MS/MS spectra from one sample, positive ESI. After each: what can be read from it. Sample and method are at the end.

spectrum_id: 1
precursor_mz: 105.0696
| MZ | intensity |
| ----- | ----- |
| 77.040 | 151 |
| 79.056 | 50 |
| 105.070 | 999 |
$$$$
Tentative composition C8H9+. Possibly formed in the source. tR 3.5 min.

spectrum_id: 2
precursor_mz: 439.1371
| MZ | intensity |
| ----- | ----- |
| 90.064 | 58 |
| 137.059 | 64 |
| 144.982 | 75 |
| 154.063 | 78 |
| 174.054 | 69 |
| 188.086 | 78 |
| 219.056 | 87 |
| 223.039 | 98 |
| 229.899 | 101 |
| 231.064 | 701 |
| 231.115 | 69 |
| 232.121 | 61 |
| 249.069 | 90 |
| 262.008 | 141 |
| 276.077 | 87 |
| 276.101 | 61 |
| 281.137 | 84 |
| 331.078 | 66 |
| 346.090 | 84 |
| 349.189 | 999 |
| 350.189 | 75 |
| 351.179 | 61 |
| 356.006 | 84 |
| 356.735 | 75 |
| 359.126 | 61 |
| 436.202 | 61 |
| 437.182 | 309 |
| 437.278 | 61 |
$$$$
Tentative composition C22H24NaO8+. A better scan would help confirm this. Some main peaks are unassigned, so the spectrum may be mixed. tR 2.3 min.

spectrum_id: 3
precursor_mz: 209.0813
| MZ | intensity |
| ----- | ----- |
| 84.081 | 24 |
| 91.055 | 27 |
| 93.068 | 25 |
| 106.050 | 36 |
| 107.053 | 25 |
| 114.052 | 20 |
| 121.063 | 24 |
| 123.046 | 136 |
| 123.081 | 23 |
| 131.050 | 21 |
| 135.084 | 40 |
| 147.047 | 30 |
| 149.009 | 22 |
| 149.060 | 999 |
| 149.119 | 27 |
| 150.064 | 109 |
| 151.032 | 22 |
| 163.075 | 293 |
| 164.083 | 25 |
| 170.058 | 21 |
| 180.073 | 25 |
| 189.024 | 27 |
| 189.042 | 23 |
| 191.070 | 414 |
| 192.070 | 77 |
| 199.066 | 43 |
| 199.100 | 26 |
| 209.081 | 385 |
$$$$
C11H13O4+; most likely C11H12O4 as [M+H]+. No structure assigned. A better scan would help confirm this. Estimated probability 0.84. tR 2.3 min.
Peak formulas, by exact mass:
  149.060 C9H9O2+ loss of C2H4O2
  163.075 C10H11O2+ loss of CH2O2
  191.070 C11H11O3+ loss of H2O
  209.081 C11H13O4+ precursor
Chance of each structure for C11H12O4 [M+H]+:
  5-(3,4-Dihydroxybenzyl)-4,5-dihydrofuran-2(3H)-one, O=C1CCC(Cc2ccc(O)c(O)c2)O1: 15%
  5-[(2,3-dihydroxyphenyl)methyl]oxolan-2-one, O=C1CCC(Cc2cccc(O)c2O)O1: 4%
  not listed: 81%

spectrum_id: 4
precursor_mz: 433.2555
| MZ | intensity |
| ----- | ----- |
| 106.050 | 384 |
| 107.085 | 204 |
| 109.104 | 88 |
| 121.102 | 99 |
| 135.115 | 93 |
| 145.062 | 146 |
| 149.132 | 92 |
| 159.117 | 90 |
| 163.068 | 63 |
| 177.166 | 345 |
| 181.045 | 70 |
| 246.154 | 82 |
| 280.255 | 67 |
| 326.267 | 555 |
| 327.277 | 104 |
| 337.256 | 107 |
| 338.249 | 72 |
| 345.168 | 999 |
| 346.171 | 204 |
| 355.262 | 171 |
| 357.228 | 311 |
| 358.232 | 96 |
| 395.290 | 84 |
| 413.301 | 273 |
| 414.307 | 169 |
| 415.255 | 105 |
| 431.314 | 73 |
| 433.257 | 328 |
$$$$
Fragments with one fitting formula: 159.117 C12H15+, 149.132 C11H17+, 121.102 C9H13+, 107.085 C8H11+, 106.050 C3H8NO3+. No formula scored well. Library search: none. tR 5.9 min.

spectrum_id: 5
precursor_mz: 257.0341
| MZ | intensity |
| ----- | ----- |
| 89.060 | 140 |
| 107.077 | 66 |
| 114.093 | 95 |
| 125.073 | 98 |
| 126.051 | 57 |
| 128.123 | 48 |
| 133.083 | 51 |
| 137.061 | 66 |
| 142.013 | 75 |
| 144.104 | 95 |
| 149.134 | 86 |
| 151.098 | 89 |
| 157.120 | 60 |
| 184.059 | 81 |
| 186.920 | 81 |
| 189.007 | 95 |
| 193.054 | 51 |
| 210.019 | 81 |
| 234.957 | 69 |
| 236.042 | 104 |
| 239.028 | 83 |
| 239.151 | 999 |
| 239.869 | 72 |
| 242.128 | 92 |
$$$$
Fragments with one fitting formula: 142.013 C5H4NO4+, 89.060 C4H9O2+. No formula scored well. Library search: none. tR 1.8 min.

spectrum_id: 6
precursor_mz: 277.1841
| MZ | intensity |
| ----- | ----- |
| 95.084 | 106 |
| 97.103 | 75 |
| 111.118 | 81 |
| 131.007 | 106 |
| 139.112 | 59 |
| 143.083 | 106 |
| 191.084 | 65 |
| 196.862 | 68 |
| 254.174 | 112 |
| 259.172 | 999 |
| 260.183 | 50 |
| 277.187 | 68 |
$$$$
Mass differences fit H2O to 259.172. Formula candidates: C14H29O3S+ (score 0.12, explains 32%). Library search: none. tR 4.5 min.

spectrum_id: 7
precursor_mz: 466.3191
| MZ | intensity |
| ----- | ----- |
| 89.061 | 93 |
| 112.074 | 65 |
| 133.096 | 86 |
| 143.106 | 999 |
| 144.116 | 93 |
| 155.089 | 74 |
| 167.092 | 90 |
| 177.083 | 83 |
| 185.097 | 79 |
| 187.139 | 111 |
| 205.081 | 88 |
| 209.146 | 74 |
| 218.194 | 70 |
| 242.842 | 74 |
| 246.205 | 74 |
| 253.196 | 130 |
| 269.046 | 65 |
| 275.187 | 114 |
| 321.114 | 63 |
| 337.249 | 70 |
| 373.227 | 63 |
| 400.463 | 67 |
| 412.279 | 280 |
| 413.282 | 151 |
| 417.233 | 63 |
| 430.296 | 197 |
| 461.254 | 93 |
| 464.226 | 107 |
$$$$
Ion formula C26H44NO6+; adduct and structure open. Likely class: Steroids and steroid derivatives. A better scan would help confirm this. Estimated probability 0.90. tR 4.3 min.
Peak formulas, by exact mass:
  143.106 C8H15O2+
  167.092 C6H15O5+
  246.205 C13H28NO3+
  253.196 C19H25+
  275.187 C17H25NO2+•
  412.279 C23H40O6+•
  430.296 C26H40NO4+ loss of 2 H2O
Chance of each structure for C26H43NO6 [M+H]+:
  glycocholic acid, CC(CCC(=O)NCC(=O)O)C1CCC2C3C(O)CC4CC(O)CCC4(C)C3CC(O)C12C: 8%
  glycohyocholic acid, CC(CCC(=O)NCC(=O)O)C1CCC2C3C(O)C(O)C4CC(O)CCC4(C)C3CCC12C: 7%
  CC(CCC(=O)NCC(=O)O)C1CCC2C3CC(O)C4C(O)CCCC4(C)C3CC(O)C12C: 4%
  CC(CCC(=O)NCC(=O)O)C1CCC2C3(O)CCC4CC(O)CCC4(C)C3CC(O)C12C: 4%
  not listed: 77%

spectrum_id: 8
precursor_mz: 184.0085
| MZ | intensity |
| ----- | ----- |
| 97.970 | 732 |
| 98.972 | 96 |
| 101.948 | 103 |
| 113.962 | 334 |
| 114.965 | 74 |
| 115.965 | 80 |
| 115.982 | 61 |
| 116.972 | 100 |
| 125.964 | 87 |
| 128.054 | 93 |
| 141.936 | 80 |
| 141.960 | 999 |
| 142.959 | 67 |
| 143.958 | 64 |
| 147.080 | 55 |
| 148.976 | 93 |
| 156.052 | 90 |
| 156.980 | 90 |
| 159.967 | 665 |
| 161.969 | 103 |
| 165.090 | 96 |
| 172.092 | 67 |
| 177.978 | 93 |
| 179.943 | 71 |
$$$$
Reads as inorganic or metal-containing ion. Estimated probability 0.65. tR 1.4 min.

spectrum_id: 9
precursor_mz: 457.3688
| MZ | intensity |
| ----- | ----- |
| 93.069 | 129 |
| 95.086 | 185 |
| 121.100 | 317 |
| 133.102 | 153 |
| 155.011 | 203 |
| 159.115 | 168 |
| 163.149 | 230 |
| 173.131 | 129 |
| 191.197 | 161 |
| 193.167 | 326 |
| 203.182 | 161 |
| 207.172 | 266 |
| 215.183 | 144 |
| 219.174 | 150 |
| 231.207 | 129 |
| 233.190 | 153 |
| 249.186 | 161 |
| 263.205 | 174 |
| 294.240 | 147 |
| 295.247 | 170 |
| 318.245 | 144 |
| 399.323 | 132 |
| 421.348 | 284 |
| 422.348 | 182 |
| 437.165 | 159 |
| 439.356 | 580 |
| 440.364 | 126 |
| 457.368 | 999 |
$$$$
Ion formula C30H49O3+; adduct and structure open. tR 5.4 min.

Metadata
Species: Homo sapiens
MS platform: maXis impact HD
Material: stool (fecal swab)
Method: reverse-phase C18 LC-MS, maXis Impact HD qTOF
Extract: 90% ethanol-water
Title: American Gut Phase 1 - Metabolomics
